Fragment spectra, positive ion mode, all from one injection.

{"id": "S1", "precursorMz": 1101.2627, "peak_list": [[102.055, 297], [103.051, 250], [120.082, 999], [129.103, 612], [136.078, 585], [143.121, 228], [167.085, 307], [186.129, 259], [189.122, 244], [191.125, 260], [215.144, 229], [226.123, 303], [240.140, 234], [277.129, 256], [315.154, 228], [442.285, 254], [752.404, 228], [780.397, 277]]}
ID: Fragments with one fitting formula: 102.055 C4H8NO2+. It comes off at 6.6 min.

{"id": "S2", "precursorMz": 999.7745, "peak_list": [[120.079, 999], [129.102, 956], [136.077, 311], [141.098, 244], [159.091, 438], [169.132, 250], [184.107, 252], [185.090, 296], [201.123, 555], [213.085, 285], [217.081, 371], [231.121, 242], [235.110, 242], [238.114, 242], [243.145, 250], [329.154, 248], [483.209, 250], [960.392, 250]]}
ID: Not annotated. It comes off at 6.5 min.

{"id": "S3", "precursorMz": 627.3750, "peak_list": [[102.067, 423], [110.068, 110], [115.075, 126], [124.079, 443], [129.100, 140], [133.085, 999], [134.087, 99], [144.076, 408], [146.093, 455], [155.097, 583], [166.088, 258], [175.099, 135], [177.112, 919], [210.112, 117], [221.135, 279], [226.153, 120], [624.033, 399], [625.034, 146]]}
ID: Not annotated. It comes off at 5.6 min.

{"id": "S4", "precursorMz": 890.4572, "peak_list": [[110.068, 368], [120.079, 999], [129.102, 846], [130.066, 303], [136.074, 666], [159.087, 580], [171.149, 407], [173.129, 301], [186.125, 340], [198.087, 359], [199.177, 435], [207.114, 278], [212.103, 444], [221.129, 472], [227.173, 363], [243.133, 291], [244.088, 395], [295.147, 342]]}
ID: No confident match or formula. It comes off at 6.0 min.

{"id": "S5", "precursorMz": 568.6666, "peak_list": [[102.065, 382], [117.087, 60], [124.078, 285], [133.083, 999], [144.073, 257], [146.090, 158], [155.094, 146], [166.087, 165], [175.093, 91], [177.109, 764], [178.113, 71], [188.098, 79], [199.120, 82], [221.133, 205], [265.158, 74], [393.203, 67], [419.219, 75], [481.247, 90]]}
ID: Fragments with one fitting formula: 146.090 C5H12N3O2+, 102.065 C3H8N3O+. It comes off at 5.5 min.

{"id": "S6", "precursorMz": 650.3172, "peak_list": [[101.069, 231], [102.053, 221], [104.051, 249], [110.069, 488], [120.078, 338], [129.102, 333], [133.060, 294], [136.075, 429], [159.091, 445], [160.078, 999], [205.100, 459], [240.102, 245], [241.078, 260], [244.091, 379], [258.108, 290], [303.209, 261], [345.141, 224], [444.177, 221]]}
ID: Fragments with one fitting formula: 102.053 C4H8NO2+, 101.069 C4H9N2O+. It comes off at 5.0 min.

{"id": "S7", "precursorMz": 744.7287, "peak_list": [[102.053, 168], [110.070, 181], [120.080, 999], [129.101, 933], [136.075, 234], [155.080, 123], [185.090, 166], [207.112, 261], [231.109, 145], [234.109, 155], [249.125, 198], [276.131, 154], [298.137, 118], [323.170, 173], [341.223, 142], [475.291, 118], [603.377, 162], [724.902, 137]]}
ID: Unknown. It comes off at 6.5 min.

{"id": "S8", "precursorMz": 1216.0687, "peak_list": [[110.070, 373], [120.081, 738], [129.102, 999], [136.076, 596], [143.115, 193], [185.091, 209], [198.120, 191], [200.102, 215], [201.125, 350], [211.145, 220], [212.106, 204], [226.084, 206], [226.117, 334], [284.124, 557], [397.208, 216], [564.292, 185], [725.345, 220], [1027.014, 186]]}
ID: No confident match or formula. It comes off at 6.5 min.

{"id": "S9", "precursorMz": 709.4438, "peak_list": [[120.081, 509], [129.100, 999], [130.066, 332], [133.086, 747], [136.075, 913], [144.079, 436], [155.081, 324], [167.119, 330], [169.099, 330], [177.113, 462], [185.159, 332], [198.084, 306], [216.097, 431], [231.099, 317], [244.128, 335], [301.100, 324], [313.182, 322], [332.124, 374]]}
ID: Fragments with one fitting formula: 167.119 C9H15N2O+. It comes off at 5.3 min.

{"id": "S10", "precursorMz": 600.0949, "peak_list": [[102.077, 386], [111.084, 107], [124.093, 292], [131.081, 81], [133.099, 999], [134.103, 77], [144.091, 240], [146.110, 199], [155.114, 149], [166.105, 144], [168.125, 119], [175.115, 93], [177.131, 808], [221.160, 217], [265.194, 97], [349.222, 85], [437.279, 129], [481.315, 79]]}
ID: No confident match or formula. It comes off at 5.6 min.

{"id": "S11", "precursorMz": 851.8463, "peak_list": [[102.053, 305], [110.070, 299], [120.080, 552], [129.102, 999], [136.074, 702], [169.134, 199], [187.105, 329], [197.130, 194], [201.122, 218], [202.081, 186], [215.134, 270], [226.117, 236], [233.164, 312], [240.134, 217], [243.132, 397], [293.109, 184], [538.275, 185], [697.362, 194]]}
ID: Fragments with one fitting formula: 169.134 C9H17N2O+. It comes off at 6.4 min.

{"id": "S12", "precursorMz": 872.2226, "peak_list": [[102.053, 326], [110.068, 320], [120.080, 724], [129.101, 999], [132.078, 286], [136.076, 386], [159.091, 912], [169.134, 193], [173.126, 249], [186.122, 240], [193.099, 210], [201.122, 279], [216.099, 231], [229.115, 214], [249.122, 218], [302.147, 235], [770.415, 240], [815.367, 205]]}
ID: Fragments with one fitting formula: 102.053 C4H8NO2+. It comes off at 6.0 min.

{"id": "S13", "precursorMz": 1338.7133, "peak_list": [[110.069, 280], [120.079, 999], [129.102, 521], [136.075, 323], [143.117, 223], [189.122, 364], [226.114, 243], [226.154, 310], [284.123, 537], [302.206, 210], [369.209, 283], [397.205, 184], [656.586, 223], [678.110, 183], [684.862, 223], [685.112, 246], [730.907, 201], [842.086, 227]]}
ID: No confident match or formula. It comes off at 6.6 min.

{"id": "S14", "precursorMz": 315.1327, "peak_list": [[140.994, 194], [184.098, 153], [199.123, 330, "C13H15N2+"], [200.103, 190], [211.083, 179], [211.113, 148, "C15H15O+"], [212.094, 472], [213.098, 194], [224.001, 146], [227.117, 999, "C14H15N2O+ (loss of C3H4O3)"], [228.118, 302], [240.088, 855], [241.137, 401], [255.112, 741, "C15H15N2O2+ (loss of C2H4O2)"], [256.120, 261], [269.130, 161, "C16H17N2O2+ (loss of CH2O2)"], [287.138, 204, "C16H19N2O3+ (loss of CO)"], [315.136, 149, "C17H19N2O4+ precursor"]]}
ID: Likely formula C17H18N2O4 ([M+H]+, ion C17H19N2O4+). It comes off at 5.9 min.
Chance of each structure for C17H18N2O4 [M+H]+: DMCM, CCc1c(C(=O)OC)ncc2[nH]c3cc(OC)c(OC)cc3c12 (11%); COC(=O)C12CCC(=O)N1CCc1c2[nH]c2ccc(OC)cc12 (4%); C=CC1=C(C)C(=O)NC1=Cc1[nH]c(C=O)c(CCC(=O)O)c1C (4%); not listed (81%)

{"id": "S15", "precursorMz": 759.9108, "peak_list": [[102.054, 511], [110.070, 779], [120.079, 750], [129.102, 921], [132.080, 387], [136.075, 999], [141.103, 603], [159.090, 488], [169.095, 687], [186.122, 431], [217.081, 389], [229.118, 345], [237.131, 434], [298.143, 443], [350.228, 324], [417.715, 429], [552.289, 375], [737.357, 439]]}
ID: Fragments with one fitting formula: 141.103 C7H13N2O+, 102.054 C4H8NO2+. It comes off at 6.1 min.

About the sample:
Organism: Homo sapiens
MS platform: maXis
Preparation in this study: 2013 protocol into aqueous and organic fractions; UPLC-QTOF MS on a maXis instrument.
Method: aqueous extract, maXis
Material: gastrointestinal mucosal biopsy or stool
Data set: Human dataset
